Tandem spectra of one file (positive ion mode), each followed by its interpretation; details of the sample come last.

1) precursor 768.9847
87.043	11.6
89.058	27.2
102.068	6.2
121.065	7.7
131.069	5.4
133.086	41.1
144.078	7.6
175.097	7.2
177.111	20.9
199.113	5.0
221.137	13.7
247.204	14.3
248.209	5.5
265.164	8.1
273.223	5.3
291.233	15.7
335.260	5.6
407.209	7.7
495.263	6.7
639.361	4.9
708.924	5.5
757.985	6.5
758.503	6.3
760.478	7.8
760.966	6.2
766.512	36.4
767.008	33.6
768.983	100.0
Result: Fragments with one fitting formula: 133.086 C6H13O3+, 121.065 C8H9O+. Possible markers: 133.086 (polyethylene glycol unit). Elutes at 371 s.

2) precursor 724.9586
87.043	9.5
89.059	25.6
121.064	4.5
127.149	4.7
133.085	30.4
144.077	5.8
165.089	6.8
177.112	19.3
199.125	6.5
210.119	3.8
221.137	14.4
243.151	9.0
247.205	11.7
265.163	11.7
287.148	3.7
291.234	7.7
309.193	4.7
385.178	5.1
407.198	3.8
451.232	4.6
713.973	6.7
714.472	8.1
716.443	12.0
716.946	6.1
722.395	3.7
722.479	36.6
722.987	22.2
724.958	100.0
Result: Fragments with one fitting formula: 127.149 C9H19+, 89.059 C4H9O2+, 87.043 C4H7O2+. Possible markers: 89.059 (polyethylene glycol unit). Elutes at 372 s.

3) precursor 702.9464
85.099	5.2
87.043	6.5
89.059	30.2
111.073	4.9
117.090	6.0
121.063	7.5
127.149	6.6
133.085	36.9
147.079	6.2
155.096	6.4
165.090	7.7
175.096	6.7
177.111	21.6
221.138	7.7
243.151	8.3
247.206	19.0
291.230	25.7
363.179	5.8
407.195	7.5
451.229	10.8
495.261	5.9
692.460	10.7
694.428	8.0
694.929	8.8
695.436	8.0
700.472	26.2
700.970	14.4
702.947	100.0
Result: Fragments with one fitting formula: 89.059 C4H9O2+, 87.043 C4H7O2+. Possible markers: 89.059 (polyethylene glycol unit). Elutes at 372 s.

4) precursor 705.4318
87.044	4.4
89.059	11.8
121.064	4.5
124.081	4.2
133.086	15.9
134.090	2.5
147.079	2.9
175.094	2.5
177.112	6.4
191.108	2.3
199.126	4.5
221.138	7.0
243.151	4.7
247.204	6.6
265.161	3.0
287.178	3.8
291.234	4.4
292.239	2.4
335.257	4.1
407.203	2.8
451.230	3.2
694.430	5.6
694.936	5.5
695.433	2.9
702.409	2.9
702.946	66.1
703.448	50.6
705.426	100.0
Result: Fragments with one fitting formula: 133.086 C6H13O3+, 89.059 C4H9O2+, 87.044 C4H7O2+. Possible markers: 133.086 (polyethylene glycol unit), 89.059 (polyethylene glycol unit). Elutes at 373 s.

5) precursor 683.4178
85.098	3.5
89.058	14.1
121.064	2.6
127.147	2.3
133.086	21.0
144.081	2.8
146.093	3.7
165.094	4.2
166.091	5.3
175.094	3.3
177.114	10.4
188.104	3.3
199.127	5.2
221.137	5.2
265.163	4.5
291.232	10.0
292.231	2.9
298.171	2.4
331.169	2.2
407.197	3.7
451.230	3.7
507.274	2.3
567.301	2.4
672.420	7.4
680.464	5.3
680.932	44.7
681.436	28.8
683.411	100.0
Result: Fragments with one fitting formula: 144.081 C10H10N+, 127.147 C9H19+. Elutes at 373 s.

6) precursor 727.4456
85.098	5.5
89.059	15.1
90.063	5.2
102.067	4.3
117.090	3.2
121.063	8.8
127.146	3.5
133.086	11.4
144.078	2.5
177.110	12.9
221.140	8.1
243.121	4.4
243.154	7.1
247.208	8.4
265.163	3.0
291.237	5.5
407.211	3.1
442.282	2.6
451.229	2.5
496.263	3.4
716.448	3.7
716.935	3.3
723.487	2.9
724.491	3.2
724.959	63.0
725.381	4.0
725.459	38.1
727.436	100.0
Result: Fragments with one fitting formula: 133.086 C6H13O3+, 89.059 C4H9O2+. Possible markers: 133.086 (polyethylene glycol unit), 89.059 (polyethylene glycol unit). Elutes at 373 s.

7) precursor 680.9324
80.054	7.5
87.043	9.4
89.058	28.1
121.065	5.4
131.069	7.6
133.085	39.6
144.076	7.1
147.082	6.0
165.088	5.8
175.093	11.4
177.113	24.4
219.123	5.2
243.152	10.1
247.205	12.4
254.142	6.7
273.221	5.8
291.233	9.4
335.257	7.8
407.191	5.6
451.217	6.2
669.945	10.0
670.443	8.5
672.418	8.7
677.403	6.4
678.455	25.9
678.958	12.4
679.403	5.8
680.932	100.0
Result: Fragments with one fitting formula: 144.076 C5H10N3O2+, 121.065 C8H9O+, 87.043 C4H7O2+. Elutes at 373 s.

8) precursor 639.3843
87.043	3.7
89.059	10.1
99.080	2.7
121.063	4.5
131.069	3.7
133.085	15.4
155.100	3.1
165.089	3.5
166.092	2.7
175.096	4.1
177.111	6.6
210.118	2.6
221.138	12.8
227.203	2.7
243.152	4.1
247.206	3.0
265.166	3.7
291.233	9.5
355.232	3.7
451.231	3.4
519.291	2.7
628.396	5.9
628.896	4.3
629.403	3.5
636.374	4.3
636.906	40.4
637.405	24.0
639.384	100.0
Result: Fragments with one fitting formula: 89.059 C4H9O2+, 87.043 C4H7O2+. Possible markers: 89.059 (polyethylene glycol unit). Elutes at 374 s.

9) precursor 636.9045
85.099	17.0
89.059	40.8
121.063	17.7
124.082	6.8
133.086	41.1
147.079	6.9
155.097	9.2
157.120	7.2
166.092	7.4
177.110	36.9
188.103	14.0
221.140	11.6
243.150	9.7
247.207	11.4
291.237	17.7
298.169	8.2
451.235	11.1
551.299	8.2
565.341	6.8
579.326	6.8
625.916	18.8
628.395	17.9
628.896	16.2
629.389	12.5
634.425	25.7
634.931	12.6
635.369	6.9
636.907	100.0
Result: Fragments with one fitting formula: 89.059 C4H9O2+. Possible markers: 89.059 (polyethylene glycol unit). Elutes at 374 s.

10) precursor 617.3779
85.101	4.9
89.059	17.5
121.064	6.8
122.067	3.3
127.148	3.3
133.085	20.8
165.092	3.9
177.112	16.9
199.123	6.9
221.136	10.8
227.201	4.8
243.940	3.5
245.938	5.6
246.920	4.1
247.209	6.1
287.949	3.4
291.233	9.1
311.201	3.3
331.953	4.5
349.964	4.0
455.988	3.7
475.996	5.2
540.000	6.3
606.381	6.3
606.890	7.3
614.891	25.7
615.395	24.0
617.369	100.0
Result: Fragments with one fitting formula: 165.092 C10H13O2+, 127.148 C9H19+, 89.059 C4H9O2+, 85.101 C6H13+. Possible markers: 89.059 (polyethylene glycol unit). Elutes at 374 s.

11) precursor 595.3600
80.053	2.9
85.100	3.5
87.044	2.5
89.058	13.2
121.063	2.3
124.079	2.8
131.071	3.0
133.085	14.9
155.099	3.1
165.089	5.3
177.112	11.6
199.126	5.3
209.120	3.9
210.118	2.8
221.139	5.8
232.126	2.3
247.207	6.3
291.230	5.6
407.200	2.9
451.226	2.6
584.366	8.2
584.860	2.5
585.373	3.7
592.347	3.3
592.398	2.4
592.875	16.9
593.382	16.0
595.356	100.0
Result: Fragments with one fitting formula: 131.071 C6H11O3+, 87.044 C4H7O2+, 85.100 C6H13+. Elutes at 375 s.

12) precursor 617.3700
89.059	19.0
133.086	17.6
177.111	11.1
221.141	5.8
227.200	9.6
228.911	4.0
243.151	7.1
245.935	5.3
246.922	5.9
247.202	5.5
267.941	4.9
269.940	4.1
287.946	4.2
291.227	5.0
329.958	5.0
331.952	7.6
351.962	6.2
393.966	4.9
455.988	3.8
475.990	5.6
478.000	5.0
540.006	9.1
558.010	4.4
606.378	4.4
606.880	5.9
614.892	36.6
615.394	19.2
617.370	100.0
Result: Fragments with one fitting formula: 89.059 C4H9O2+. Possible markers: 89.059 (polyethylene glycol unit). Elutes at 375 s.

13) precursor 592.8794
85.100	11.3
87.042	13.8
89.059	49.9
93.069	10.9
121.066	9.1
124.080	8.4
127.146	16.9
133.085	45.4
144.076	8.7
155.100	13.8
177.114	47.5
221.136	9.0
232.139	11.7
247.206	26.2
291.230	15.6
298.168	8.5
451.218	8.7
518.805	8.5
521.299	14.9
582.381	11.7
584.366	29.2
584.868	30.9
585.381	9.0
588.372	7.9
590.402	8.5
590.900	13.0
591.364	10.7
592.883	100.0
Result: Fragments with one fitting formula: 144.076 C5H10N3O2+, 89.059 C4H9O2+. Possible markers: 89.059 (polyethylene glycol unit). Elutes at 375 s.

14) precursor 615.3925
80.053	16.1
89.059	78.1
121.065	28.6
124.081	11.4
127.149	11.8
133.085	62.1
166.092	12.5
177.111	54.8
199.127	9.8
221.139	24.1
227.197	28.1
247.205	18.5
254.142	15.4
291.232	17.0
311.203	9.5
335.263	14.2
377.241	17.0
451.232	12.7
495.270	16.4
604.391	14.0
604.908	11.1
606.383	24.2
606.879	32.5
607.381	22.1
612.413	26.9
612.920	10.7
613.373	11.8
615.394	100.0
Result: Tentative composition C29H59O13+. A better scan would help confirm this. Elutes at 375 s.

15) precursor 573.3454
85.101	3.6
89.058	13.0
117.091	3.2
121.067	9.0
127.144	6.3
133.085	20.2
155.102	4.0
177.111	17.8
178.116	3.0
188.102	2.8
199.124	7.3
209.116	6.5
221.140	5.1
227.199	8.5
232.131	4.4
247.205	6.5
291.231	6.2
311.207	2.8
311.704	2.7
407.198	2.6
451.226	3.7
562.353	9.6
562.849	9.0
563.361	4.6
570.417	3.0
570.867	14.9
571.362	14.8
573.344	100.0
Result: Fragments with one fitting formula: 89.058 C4H9O2+, 85.101 C6H13+. Possible markers: 89.058 (polyethylene glycol unit). Elutes at 376 s.

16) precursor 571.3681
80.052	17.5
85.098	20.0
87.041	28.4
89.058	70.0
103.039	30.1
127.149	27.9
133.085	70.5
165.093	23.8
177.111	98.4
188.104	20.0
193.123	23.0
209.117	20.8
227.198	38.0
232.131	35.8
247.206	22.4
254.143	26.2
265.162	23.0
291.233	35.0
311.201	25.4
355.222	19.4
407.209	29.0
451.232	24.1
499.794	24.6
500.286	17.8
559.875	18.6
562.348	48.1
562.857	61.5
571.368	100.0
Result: Tentative composition C27H55O12+. A better scan would help confirm this. Elutes at 376 s.

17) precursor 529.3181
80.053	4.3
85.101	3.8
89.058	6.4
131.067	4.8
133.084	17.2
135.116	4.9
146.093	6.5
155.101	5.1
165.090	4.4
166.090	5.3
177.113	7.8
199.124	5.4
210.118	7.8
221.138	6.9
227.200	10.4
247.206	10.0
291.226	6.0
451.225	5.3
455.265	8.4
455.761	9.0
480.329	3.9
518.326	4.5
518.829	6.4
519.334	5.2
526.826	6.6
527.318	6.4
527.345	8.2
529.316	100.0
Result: Fragments with one fitting formula: 135.116 C10H15+, 85.101 C6H13+. Elutes at 377 s.

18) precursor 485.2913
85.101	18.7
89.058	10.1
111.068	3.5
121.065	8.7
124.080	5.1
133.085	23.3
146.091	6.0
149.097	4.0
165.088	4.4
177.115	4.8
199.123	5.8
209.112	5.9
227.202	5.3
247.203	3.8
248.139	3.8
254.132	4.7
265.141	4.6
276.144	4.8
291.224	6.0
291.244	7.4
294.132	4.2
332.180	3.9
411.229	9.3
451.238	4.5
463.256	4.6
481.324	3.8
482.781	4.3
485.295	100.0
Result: Fragments with one fitting formula: 149.097 C10H13O+, 146.091 C5H12N3O2+, 121.065 C8H9O+, 85.101 C6H13+. Elutes at 378 s.

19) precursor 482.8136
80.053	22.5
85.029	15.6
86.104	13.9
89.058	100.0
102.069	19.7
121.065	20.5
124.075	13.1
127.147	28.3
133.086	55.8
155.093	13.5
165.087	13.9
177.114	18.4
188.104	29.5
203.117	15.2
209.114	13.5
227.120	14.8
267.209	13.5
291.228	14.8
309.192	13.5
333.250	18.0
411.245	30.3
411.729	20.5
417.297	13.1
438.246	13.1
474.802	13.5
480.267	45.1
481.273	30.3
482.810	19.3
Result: Fragments with one fitting formula: 121.065 C8H9O+, 85.029 C4H5O2+. Elutes at 378 s.

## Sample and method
Source: Homo sapiens
Mass spectrometer: maXis
Study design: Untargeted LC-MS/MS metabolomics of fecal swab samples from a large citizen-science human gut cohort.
Material: feces
Clinical group: healthy
Extract: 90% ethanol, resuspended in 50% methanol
Title: AmericanGut3K dataset
